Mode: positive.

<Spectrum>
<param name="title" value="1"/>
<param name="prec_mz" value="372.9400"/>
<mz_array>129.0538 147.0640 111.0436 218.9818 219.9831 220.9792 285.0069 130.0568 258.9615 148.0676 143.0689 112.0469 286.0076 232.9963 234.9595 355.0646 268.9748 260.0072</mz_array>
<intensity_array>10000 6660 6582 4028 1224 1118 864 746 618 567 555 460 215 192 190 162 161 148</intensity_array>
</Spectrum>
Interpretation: Low-mass fragments fit 129.0538 C6H9O3+, 111.0436 C6H7O2+. Formula: undetermined. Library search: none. tR 2.4 min.

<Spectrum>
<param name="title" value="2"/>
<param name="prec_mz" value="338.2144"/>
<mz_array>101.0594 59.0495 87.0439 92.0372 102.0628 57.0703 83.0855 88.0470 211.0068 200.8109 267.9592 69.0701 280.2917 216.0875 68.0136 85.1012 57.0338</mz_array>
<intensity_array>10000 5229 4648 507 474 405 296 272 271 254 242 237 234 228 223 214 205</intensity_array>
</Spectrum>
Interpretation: Ion formula probably C15H32NO7+. Confidence 0.63. tR 1.8 min.
Structure candidates for C15H28O7 [M+NH4]+, most likely first: 2-[2-[2-(2-acetyloxypropoxy)propoxy]propoxy]ethyl acetate, CC(=O)OCCOCC(C)OCC(C)OCC(C)OC(C)=O: 15%; something else: 85%
Assigned peaks: 101.0594 C5H9O2+; 87.0439 C4H7O2+; 59.0495 C3H7O+; 57.0703 C4H9+

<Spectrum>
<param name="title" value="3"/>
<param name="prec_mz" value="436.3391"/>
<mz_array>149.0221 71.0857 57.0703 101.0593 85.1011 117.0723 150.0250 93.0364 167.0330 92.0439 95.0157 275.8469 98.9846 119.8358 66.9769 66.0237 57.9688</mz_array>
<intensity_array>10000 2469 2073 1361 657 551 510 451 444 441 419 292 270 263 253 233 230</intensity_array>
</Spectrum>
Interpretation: C26H46NO4+; most likely C26H42O4 as [M+NH4]+. No structure assigned. Likely class: Benzene and substituted derivatives. Confidence 0.88. tR 1.8 min.
Structure candidates for C26H42O4 [M+NH4]+, most likely first: Dinonyl phthalate, CCCCCCCCCOC(=O)c1ccccc1C(=O)OCCCCCCCCC: 11%; Octyl decyl phthalate, CCCCCCCCCCOC(=O)c1ccccc1C(=O)OCCCCCCCC: 5%; 1-O-heptyl 2-O-undecyl benzene-1,2-dicarboxylate, CCCCCCCCCCCOC(=O)c1ccccc1C(=O)OCCCCCCC: 4%; bis(2-ethylheptyl) benzene-1,2-dicarboxylate, CCCCCC(CC)COC(=O)c1ccccc1C(=O)OCC(CC)CCCCC: 3%; something else: 77%
Assigned peaks: 167.0330 C8H7O4+; 149.0221 C8H5O3+; 101.0593 C5H9O2+; 85.1011 C6H13+; 71.0857 C5H11+; 57.0703 C4H9+

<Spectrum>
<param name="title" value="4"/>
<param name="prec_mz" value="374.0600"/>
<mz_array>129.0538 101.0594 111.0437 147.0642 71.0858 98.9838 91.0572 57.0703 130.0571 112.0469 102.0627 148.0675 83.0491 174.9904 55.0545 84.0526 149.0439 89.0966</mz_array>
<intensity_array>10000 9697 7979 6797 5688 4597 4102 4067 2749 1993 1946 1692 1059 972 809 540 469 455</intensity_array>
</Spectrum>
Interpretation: Low-mass fragments fit 129.0538 C6H9O3+, 111.0437 C6H7O2+, 101.0594 C5H9O2+, 83.0491 C5H7O+, 71.0858 C5H11+, 55.0545 C4H7+. Formula: undetermined. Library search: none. tR 1.7 min.

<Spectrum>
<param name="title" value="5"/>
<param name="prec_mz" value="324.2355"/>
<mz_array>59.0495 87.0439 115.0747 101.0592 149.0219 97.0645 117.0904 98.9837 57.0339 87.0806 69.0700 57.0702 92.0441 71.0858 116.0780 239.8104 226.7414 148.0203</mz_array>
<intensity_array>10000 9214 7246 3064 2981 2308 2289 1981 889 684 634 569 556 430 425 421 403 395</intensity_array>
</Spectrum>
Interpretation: C15H34NO6+; most likely C15H30O6 as [M+NH4]+. No structure assigned. Confidence 0.74. tR 1.7 min.
Assigned peaks: 117.0904 C6H13O2+; 115.0747 C6H11O2+; 101.0592 C5H9O2+; 97.0645 C6H9O+; 87.0806 C5H11O+; 87.0439 C4H7O2+; 71.0858 C5H11+; 69.0700 C5H9+; 59.0495 C3H7O+; 57.0702 C4H9+; 57.0339 C3H5O+

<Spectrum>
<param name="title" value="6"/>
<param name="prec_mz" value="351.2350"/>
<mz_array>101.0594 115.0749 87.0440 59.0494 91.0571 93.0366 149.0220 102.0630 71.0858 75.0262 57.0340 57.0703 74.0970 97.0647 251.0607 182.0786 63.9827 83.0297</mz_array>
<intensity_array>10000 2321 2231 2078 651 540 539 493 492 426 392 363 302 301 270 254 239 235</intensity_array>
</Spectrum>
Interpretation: C17H35O7+; most likely C17H34O7 as [M+H]+. No structure assigned. Confidence 0.77. tR 1.6 min.
Assigned peaks: 115.0749 C6H11O2+; 101.0594 C5H9O2+; 87.0440 C4H7O2+; 71.0858 C5H11+; 59.0494 C3H7O+

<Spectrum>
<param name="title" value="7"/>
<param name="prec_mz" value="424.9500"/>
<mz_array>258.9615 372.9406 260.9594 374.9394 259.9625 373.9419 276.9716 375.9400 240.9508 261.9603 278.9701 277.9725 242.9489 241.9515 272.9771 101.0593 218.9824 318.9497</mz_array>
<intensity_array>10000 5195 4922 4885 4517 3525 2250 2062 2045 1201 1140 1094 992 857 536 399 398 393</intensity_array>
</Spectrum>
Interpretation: Reads as inorganic or metal-containing ion. Confidence 0.80. tR 2.4 min.

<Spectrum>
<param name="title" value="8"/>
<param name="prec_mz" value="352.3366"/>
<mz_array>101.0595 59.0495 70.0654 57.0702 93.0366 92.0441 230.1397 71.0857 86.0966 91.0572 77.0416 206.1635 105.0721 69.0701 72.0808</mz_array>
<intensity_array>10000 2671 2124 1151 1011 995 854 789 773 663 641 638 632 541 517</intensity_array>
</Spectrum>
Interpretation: Low-mass fragments fit 101.0595 C5H9O2+, 86.0966 C5H12N+, 72.0808 C4H10N+, 71.0857 C5H11+, 70.0654 C4H8N+, 69.0701 C5H9+, 59.0495 C3H7O+, 57.0702 C4H9+. Formula: undetermined. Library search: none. tR 1.5 min.

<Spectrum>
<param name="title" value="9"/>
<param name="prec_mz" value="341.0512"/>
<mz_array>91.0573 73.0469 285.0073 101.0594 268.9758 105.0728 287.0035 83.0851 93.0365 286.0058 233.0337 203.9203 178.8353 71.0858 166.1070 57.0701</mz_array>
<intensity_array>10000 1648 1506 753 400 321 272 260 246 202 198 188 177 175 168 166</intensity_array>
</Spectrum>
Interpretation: Reads as siloxane background ion. This scan alone may not settle the call. Confidence 0.93. tR 2.0 min.

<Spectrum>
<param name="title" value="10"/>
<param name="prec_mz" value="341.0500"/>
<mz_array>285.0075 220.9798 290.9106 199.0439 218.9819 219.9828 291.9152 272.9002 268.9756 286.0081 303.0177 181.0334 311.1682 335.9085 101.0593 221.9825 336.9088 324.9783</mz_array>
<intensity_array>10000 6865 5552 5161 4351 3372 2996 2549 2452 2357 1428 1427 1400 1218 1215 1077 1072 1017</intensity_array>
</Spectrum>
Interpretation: Reads as siloxane background ion. This scan alone may not settle the call. Confidence 0.93. tR 2.4 min.

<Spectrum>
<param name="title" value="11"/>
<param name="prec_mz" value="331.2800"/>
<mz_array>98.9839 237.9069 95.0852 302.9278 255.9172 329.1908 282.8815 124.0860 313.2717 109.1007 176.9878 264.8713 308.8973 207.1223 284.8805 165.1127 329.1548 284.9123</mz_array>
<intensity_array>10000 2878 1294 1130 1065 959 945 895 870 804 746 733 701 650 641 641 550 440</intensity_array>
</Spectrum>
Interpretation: Low-mass fragments fit 124.0860 C6H10N3+, 109.1007 C8H13+, 95.0852 C7H11+. Formula: undetermined. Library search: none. tR 1.5 min.

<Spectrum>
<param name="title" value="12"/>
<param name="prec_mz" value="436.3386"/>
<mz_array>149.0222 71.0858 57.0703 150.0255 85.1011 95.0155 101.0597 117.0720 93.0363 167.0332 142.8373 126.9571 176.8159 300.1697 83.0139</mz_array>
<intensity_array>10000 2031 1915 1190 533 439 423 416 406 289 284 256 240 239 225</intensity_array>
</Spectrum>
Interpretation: C26H46NO4+; most likely C26H42O4 as [M+NH4]+. No structure assigned. Confidence 0.89. tR 2.3 min.
Structure candidates for C26H42O4 [M+NH4]+, most likely first: Dinonyl phthalate, CCCCCCCCCOC(=O)c1ccccc1C(=O)OCCCCCCCCC: 11%; Octyl decyl phthalate, CCCCCCCCCCOC(=O)c1ccccc1C(=O)OCCCCCCCC: 5%; 1-O-heptyl 2-O-undecyl benzene-1,2-dicarboxylate, CCCCCCCCCCCOC(=O)c1ccccc1C(=O)OCCCCCCC: 4%; bis(2-ethylheptyl) benzene-1,2-dicarboxylate, CCCCCC(CC)COC(=O)c1ccccc1C(=O)OCC(CC)CCCCC: 3%; something else: 77%
Assigned peaks: 149.0222 C8H5O3+; 101.0597 C5H9O2+; 85.1011 C6H13+; 71.0858 C5H11+; 57.0703 C4H9+

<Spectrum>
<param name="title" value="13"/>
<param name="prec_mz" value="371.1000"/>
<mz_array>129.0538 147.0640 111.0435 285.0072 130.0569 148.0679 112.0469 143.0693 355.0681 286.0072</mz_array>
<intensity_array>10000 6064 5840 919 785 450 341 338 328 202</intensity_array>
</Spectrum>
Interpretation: Probably not a sample metabolite as such: magnesium adduct ion, MgC11H23O12+. Confidence 0.54. tR 2.4 min.

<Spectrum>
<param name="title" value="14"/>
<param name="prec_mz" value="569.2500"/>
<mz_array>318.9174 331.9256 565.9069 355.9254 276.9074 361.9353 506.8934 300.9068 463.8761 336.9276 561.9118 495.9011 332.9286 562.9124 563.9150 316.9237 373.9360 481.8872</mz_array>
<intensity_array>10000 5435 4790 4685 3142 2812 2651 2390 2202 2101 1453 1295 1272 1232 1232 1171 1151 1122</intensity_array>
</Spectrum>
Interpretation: Formula: undetermined. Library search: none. tR 1.5 min.

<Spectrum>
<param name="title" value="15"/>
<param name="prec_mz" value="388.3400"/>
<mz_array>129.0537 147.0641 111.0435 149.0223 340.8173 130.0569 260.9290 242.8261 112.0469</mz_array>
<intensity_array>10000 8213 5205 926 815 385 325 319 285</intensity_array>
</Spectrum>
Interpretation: Likely Di(2-ethylhexyl) adipate, CCCCC(CC)COC(=O)CCCCC(=O)OCC(CC)CCCC (C22H42O4, [M+NH4]+). Confidence 0.90. tR 1.6 min.
Structure candidates for C22H42O4 [M+NH4]+, most likely first: Di(2-ethylhexyl) adipate, CCCCC(CC)COC(=O)CCCCC(=O)OCC(CC)CCCC: 90%; something else: 10%
Assigned peaks: 147.0641 C6H11O4+; 129.0537 C6H9O3+; 111.0435 C6H7O2+

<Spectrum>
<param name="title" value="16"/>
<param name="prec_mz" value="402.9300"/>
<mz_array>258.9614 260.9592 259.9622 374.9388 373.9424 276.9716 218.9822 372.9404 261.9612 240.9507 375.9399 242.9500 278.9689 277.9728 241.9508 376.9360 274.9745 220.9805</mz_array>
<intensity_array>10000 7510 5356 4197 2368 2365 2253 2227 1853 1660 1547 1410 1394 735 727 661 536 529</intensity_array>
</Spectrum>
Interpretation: Reads as inorganic or metal-containing ion. Confidence 0.80. tR 2.4 min.

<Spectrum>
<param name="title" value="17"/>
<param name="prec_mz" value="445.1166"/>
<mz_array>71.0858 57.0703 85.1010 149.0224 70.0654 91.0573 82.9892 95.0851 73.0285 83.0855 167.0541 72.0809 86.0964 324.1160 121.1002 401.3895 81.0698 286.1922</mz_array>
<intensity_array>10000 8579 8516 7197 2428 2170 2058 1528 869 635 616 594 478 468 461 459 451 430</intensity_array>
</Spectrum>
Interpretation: Low-mass fragments fit 95.0851 C7H11+, 85.1010 C6H13+, 83.0855 C6H11+, 73.0285 C3H5O2+, 72.0809 C4H10N+, 71.0858 C5H11+, 70.0654 C4H8N+. Formula: undetermined. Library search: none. tR 1.5 min.

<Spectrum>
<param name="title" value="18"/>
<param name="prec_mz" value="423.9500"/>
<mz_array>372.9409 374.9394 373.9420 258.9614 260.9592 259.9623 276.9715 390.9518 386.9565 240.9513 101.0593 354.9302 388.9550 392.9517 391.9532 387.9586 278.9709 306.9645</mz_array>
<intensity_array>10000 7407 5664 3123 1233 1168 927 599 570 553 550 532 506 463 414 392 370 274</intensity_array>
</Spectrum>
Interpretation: Reads as inorganic or metal-containing ion. Confidence 0.80. tR 2.4 min.

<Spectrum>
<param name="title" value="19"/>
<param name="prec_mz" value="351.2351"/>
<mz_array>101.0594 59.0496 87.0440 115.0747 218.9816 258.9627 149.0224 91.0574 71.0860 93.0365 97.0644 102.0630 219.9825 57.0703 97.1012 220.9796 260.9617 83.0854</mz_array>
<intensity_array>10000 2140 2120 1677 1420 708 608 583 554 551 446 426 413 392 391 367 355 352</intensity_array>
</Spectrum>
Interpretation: C17H35O7+; most likely C17H34O7 as [M+H]+. No structure assigned. Confidence 0.75. tR 2.4 min.
Assigned peaks: 115.0747 C6H11O2+; 101.0594 C5H9O2+; 97.0644 C6H9O+; 87.0440 C4H7O2+; 71.0860 C5H11+; 59.0496 C3H7O+

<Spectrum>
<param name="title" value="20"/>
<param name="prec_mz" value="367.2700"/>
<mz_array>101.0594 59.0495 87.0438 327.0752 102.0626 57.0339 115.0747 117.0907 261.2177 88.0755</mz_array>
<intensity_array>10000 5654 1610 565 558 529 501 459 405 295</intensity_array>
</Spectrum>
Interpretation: Low-mass fragments fit 115.0747 C6H11O2+, 101.0594 C5H9O2+, 87.0438 C4H7O2+. Formula: undetermined. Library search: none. tR 2.2 min.

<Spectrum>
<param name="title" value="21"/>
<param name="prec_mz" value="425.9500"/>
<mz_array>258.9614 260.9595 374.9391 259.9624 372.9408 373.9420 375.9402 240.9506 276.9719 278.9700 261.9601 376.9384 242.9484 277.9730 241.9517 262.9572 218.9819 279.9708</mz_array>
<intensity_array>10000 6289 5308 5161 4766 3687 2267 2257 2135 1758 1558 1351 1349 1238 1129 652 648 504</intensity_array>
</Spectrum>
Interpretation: Reads as inorganic or metal-containing ion. Confidence 0.80. tR 2.4 min.

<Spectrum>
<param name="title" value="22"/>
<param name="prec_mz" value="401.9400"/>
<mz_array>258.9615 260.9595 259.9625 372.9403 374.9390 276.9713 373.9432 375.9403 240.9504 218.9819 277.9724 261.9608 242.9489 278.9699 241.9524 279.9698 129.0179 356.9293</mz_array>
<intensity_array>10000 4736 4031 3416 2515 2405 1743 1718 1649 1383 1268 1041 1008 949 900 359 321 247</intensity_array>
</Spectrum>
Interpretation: Reads as inorganic or metal-containing ion. Confidence 0.80. tR 2.4 min.

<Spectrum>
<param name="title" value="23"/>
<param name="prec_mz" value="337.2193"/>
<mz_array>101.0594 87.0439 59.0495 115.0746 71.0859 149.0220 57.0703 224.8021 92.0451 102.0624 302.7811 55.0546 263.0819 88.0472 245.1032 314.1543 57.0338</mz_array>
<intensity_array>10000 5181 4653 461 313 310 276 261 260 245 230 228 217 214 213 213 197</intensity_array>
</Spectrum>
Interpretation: C16H33O7+; most likely C16H32O7 as [M+H]+. No structure assigned. Confidence 0.83. tR 2.3 min.
Assigned peaks: 115.0746 C6H11O2+; 101.0594 C5H9O2+; 87.0439 C4H7O2+; 59.0495 C3H7O+

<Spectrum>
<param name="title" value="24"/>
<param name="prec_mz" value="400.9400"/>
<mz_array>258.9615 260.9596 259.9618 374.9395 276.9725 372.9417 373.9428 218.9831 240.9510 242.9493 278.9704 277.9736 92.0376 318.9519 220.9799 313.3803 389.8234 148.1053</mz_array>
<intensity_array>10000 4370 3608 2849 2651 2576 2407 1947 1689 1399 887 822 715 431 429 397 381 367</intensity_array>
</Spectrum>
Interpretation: Reads as inorganic or metal-containing ion. Confidence 0.80. tR 2.4 min.

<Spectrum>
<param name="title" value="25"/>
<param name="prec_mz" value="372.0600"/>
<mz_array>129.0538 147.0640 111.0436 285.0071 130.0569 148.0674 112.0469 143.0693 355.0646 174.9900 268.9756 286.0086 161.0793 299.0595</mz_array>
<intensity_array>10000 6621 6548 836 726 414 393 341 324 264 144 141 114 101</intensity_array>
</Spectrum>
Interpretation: Low-mass fragments fit 129.0538 C6H9O3+, 111.0436 C6H7O2+. Formula: undetermined. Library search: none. tR 1.7 min.

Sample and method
Species: Theonella swinhoei
Instrument: Q Exactive
Preparation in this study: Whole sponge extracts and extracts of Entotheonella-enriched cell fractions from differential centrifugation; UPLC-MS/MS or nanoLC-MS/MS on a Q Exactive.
This injection: material: whole sponge extract; strain: yellow chemotype
Data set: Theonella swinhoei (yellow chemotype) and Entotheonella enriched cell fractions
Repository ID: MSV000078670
